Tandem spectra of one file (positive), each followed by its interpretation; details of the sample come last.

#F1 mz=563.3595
79.0544 7 C6H7+
81.0700 11 C6H9+
83.0856 6 C6H11+
93.0699 11 C7H9+
95.0853 14 C7H11+
97.1013 9 C7H13+
99.0440 5 C5H7O2+
105.0698 7 C8H9+
107.0852 8 C8H11+
109.1013 9 C8H13+
111.0808 5 C7H11O+
119.0854 5 C9H11+
123.0803 7
125.0960 21
141.0909 5 C8H13O2+
145.1011 8 C11H13+
147.1171 5 C11H15+
149.0962 5 C10H13O+
151.1123 5 C10H15O+
163.0752 5 C10H11O2+
163.1115 6 C11H15O+
189.1119 7 C9H17O4+
189.1279 5 C13H17O+
205.1221 5 C13H17O2+
227.1270 5 C12H19O4+
347.2214 5 C21H31O4+
353.2281 9
361.2349 5
363.2147 10
421.2566 13 C24H37O6+
447.2720 15 C26H39O6+
474.3886 5
505.3127 9
528.3218 6
545.3470 5 C32H49O7+ loss of H2O
563.3552 100 C32H51O8+ (precursor)
Assignment: Ion formula probably C32H51O8+. A better scan would help confirm this. Estimated probability 0.74. RT = 5.2 min

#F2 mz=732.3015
97.1009 4 C7H13+
117.0334 6 C8H5O+
137.0595 15 C8H9O2+
145.0284 39 C9H5O2+
177.0545 100 C10H9O3+
203.1066 5 C13H15O2+
227.1293 6
295.1342 5
327.1577 5 C20H23O4+
Assignment: [M+NH4]+ of C40H42O12; best candidate, uncertain: COc1cc(C=CC(=O)OCC(Cc2ccc(O)c(OC)c2)C(COC(=O)C=Cc2ccc(O)c(OC)c2)Cc2ccc(O)c(OC)c2)ccc1O. Class: Dibenzylbutane lignans. Estimated probability 0.64. RT = 5.2 min.
Chance of each structure for C40H42O12 [M+NH4]+: 0.64 COc1cc(C=CC(=O)OCC(Cc2ccc(O)c(OC)c2)C(COC(=O)C=Cc2ccc(O)c(OC)c2)Cc2ccc(O)c(OC)c2)ccc1O; 0.07 COc1ccc(C=CC(=O)OCC(Cc2ccc(O)c(OC)c2)C(COC(=O)C=Cc2ccc(O)c(OC)c2)Cc2ccc(O)c(OC)c2)cc1O; 0.29 none of these

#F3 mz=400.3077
81.0702 26 C6H9+
83.0855 10 C6H11+
93.0698 9 C7H9+
95.0855 19 C7H11+
97.0646 8 C6H9O+
99.0807 6 C6H11O+
100.0755 8 C5H10NO+
105.0700 7 C8H9+
107.0853 14 C8H11+
109.1008 9 C8H13+
119.0849 11 C9H11+
121.1008 10
123.0804 6
125.0962 7
135.1169 7 C10H15+
147.1166 7 C11H15+
161.1324 25 C12H17+
163.1480 20 C12H19+
175.1488 6 C13H19+
179.1431 17 C12H19O+
180.1738 36 C12H22N+
196.1699 22 C12H22NO+
198.1849 11 C12H24NO+
207.1387 12 C13H19O2+
208.1697 10 C13H22NO+
212.1646 7 C12H22NO2+
224.1638 18 C13H22NO2+
226.1802 100 C13H24NO2+
238.1806 6 C14H24NO2+
336.1954 7
Assignment: Ion formula probably C22H42NO5+. Estimated probability 0.84. RT = 5.9 min

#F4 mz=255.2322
81.0700 66 C6H9+
83.0857 52 C6H11+
85.1013 24 C6H13+
93.0699 69 C7H9+
95.0856 86 C7H11+
97.0645 19 C6H9O+
97.1013 52 C7H13+
105.0698 28 C8H9+
107.0854 59 C8H11+
109.1014 48 C8H13+
119.0854 33 C9H11+
121.1009 50
131.0860 28
133.1010 41 C10H13+
135.1169 52 C10H15+
143.0860 36
145.1011 36
147.1165 26
149.1327 49
157.1010 64
159.1171 81
161.1321 33
163.1478 30
165.0439 16
171.1165 32
185.1324 75
199.1478 100
213.1649 28
219.2103 27 C16H27+ loss of 2 H2O
237.1846 22
Assignment: The ion is C16H31O2+. Estimated probability 1.00. RT = 5.7 min

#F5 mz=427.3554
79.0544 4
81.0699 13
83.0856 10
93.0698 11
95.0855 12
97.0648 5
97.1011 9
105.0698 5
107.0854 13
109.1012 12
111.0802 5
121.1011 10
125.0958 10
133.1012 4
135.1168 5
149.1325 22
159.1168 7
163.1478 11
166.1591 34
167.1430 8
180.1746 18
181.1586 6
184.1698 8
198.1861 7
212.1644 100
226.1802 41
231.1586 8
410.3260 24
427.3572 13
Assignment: Fragments with one fitting formula: 167.1430 C11H19O+, 166.1591 C11H20N+, 163.1478 C12H19+, 159.1168 C12H15+, 149.1325 C11H17+, 109.1012 C8H13+, 107.0854 C8H11+, 97.1011 C7H13+, 97.0648 C6H9O+, 95.0855 C7H11+, 93.0698 C7H9+, 83.0856 C6H11+, 81.0699 C6H9+. RT = 5.6 min

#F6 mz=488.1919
91.0542 12 C7H7+
93.0699 35 C7H9+
95.0491 6 C6H7O+
111.0803 6 C7H11O+
149.0233 56 C8H5O3+
193.0493 80 C10H9O4+
199.0752 12 C13H11O2+
217.0859 17 C13H13O3+
261.1119 20 C15H17O4+
401.1235 8 C21H21O8+ loss of C4H9NO
403.1022 100 C20H19O9+ loss of C5H11N
427.1384 18 C23H23O8+ loss of C2H7NO
471.1645 72 C25H27O9+ loss of NH3
Assignment: C25H30NO9+; most likely C25H26O9 as [M+NH4]+. No structure assigned. Estimated probability 0.80. RT = 5.8 min.
Chance of each structure for C25H26O9 [M+NH4]+: 0.14 O=C1OCCCCCOC(=O)c2ccc(cc2)C(=O)OCCOCCOC(=O)c2ccc1cc2 (in silico); 0.86 none of these

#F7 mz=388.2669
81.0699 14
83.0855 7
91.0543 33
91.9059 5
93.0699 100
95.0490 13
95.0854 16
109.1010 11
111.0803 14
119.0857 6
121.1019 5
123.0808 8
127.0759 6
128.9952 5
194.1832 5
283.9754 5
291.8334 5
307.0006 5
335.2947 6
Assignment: Fragments with one fitting formula: 127.0759 C7H11O2+, 119.0857 C9H11+, 111.0803 C7H11O+, 109.1010 C8H13+, 95.0854 C7H11+, 95.0490 C6H7O+, 93.0699 C7H9+, 91.0543 C7H7+, 83.0855 C6H11+, 81.0699 C6H9+. Formula candidates: C24H38NOS+ (71% of fragment height); C18H39NNaO6+ (78% of fragment height). RT = 5.5 min

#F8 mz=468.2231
111.0440 10 C6H7O2+
129.0543 5 C6H9O3+
149.0234 32 C8H5O3+
155.0702 19 C8H11O3+
173.0810 6 C8H13O4+
193.0494 100 C10H9O4+
217.0866 7 C13H13O3+
237.0757 17 C12H13O5+
255.0863 15 C12H15O6+
261.1122 9 C15H17O4+
323.1495 13 C17H23O6+
451.1962 59 C23H31O9+ loss of NH3
Assignment: C23H34NO9+; most likely C23H30O9 as [M+NH4]+. No structure assigned. Class: Carboxylic acids and derivatives. Estimated probability 0.86. RT = 5.4 min

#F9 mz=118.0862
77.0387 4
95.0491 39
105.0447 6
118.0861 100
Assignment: Ion formula probably C5H12NO2+. RT = 6.1 min

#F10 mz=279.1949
79.0544 10 C6H7+
81.0701 31 C6H9+
85.0648 12 C5H9O+
93.0699 25 C7H9+
95.0490 8 C6H7O+
95.0856 31 C7H11+
105.0699 22 C8H9+
107.0854 25 C8H11+
109.0648 27 C7H9O+
109.1015 14 C8H13+
111.0803 23 C7H11O+
119.0854 11 C9H11+
121.0648 8 C8H9O+
121.1015 13
123.0803 12
123.1168 9 C9H15+
125.0960 43
127.1117 11 C8H15O+
133.1012 15 C10H13+
135.0802 9
135.1164 9 C10H15+
137.0961 10 C9H13O+
145.1013 13 C11H13+
147.1165 8 C11H15+
149.0961 25 C10H13O+
151.1117 22 C10H15O+
157.1009 8
159.1169 9 C12H15+
163.1116 13 C11H15O+
173.1326 8 C13H17+
175.1115 11 C12H15O+
201.0462 9
219.0571 100
243.1741 11 C17H23O+ loss of 2 H2O
261.1843 16 C17H25O2+ loss of H2O
279.1955 21 C17H27O3+ (precursor)
Assignment: The ion is C17H27O3+. Estimated probability 1.00. RT = 4.5 min

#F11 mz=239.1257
81.0699 13 C6H9+
83.0494 7 C5H7O+
85.0649 7 C5H9O+
91.0542 8 C7H7+
93.0699 14 C7H9+
95.0492 8 C6H7O+
95.0855 14 C7H11+
97.0649 10 C6H9O+
99.0443 7 C5H7O2+
99.0802 15 C6H11O+
105.0699 10 C8H9+
107.0857 12 C8H11+
109.0650 17 C7H9O+
109.1013 15 C8H13+
111.0801 7 C7H11O+
113.0593 7 C6H9O2+
119.0856 12 C9H11+
121.1015 9
123.0805 17
125.0960 6
133.1009 9 C10H13+
135.0812 8
137.0956 8 C9H13O+
141.0909 7 C8H13O2+ loss of C3H7NaO2
147.1170 9 C11H15+ loss of H5NaO4
153.0907 19 C9H13O2+ loss of C2H7NaO2
157.1014 7
161.1324 6
165.0912 8 C10H13O2+ loss of CH7NaO2
175.1119 7
179.1061 6 C11H15O2+ loss of H5NaO2
183.1175 7
193.1588 8
197.1322 9
221.1540 9
239.1254 100 C11H20NaO4+ (precursor)
Assignment: Ion formula probably C11H20NaO4+. Another ion of the same compound would help confirm this. Estimated probability 0.86. RT = 4.3 min

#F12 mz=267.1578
81.0699 21 C6H9+
85.0648 54 C5H9O+
93.0698 30 C7H9+
95.0492 25 C6H7O+
95.0857 32 C7H11+
97.0646 28 C6H9O+
99.0440 97 C5H7O2+
105.0700 26 C8H9+
107.0854 41 C8H11+
109.0647 44 C7H9O+
109.1011 19 C8H13+
111.0801 18 C7H11O+
119.0855 27 C9H11+
121.0648 29 C8H9O+
121.1013 26
123.0805 35
125.0597 22 C7H9O2+
133.1013 24 C10H13+
135.0802 33
137.0962 23 C9H13O+
145.1015 27 C11H13+
147.1170 23 C11H15+
149.0960 20 C10H13O+
151.0751 18 C9H11O2+
163.1125 30 C11H15O+
173.0957 28 C12H13O+ loss of C3H10O3
189.1272 37 C13H17O+ loss of C2H6O3
191.1066 55 C12H15O2+ loss of C3H8O2
205.1223 74 C13H17O2+ loss of C2H6O2
209.1173 24 C12H17O3+ loss of C3H6O
213.1276 20 C15H17O+ loss of 3 H2O
223.1327 24 C13H19O3+ loss of C2H4O
231.1382 100 C15H19O2+ loss of 2 H2O
249.1485 62 C15H21O3+ loss of H2O
249.1851 25
267.1581 33 C15H23O4+ (precursor)
Assignment: Ion formula probably C15H23O4+. Estimated probability 0.80. RT = 4.7 min

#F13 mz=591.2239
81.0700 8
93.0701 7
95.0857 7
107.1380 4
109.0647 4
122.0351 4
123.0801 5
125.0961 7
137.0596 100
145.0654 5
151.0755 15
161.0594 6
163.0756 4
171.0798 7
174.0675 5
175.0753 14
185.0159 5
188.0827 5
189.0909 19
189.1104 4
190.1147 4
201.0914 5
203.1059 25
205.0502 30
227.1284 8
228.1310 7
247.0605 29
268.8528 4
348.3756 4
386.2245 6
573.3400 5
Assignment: Fragments with one fitting formula: 95.0857 C7H11+, 93.0701 C7H9+, 81.0700 C6H9+. Formula candidates: C33H35O10+ (90% of fragment height). RT = 5.3 min

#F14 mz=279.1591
79.0543 27 C6H7+
81.0700 90 C6H9+
83.0856 11 C6H11+
85.0648 13 C5H9O+
91.0543 18 C7H7+
93.0699 68 C7H9+
95.0489 12 C6H7O+
95.0855 100 C7H11+
99.0804 17 C6H11O+
105.0698 18 C8H9+
107.0856 52 C8H11+
109.0646 47 C7H9O+
109.1010 49 C8H13+
111.0803 19 C7H11O+
119.0858 21 C9H11+
121.1012 44
123.0805 12
123.1166 22 C9H15+
127.1118 15 C8H15O+
131.0853 29 C10H11+
133.1010 25 C10H13+
135.0805 20
135.1166 31 C10H15+
145.1010 21 C11H13+
147.1169 20 C11H15+
149.0232 13 C8H5O3+
149.0960 29 C10H13O+
149.1327 19 C11H17+
151.1116 22 C10H15O+
159.1167 18 C12H15+
163.1120 21 C11H15O+
175.1119 20 C12H15O+
193.1589 10 C13H21O+ loss of C3H2O3
219.2106 14
243.2101 11
261.2209 21
Assignment: C16H23O4+; most likely C16H22O4 as [M+H]+. No structure assigned. A better scan would help confirm this. Estimated probability 0.85. RT = 5.7 min

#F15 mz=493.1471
81.0699 4 C6H9+
83.0856 6 C6H11+
91.0547 4 C7H7+
93.0700 9 C7H9+
95.0855 10 C7H11+
97.1012 4 C7H13+
99.0440 7 C5H7O2+
107.0856 10 C8H11+
109.0650 6 C7H9O+
109.1013 6 C8H13+
119.0854 3 C9H11+
121.1016 4
125.0958 5
127.1116 5 C8H15O+
133.1009 7 C10H13+
135.0804 5
145.1008 5 C11H13+
147.1169 5 C11H15+
149.0964 4 C10H13O+
149.1326 4 C11H17+
157.1002 4 C12H13+
215.2010 3
317.6599 4
491.1137 3
493.1465 100 C25H26NaO9+ (precursor)
Assignment: C25H26NaO9+; most likely C25H26O9 as [M+Na]+. No structure assigned. Another ion of the same compound would help confirm this. Estimated probability 0.74. RT = 5.8 min

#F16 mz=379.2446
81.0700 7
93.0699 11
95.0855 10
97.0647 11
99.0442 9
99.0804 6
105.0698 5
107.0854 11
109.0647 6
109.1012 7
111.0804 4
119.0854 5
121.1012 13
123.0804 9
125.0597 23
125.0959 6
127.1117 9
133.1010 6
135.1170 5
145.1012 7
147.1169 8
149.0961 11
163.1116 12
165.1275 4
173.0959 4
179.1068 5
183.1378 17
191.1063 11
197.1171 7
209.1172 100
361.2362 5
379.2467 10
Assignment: Fragments with one fitting formula: 163.1116 C11H15O+, 149.0961 C10H13O+, 147.1169 C11H15+, 145.1012 C11H13+, 135.1170 C10H15+, 133.1010 C10H13+, 127.1117 C8H15O+, 125.0597 C7H9O2+, 119.0854 C9H11+, 109.1012 C8H13+, 109.0647 C7H9O+, 107.0854 C8H11+, 99.0804 C6H11O+, 99.0442 C5H7O2+, 97.0647 C6H9O+, 95.0855 C7H11+, 93.0699 C7H9+, 81.0700 C6H9+. Formula candidates: C17H35N2O7+ (86% of fragment height); C20H36NaO5+ (100% of fragment height). RT = 4.7 min

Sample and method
Organism listed for the study: Homo sapiens
MS platform: Q Exactive
Setting: house
Extract: ethanol
Material: surface swab
Project: Homechem LCMS data
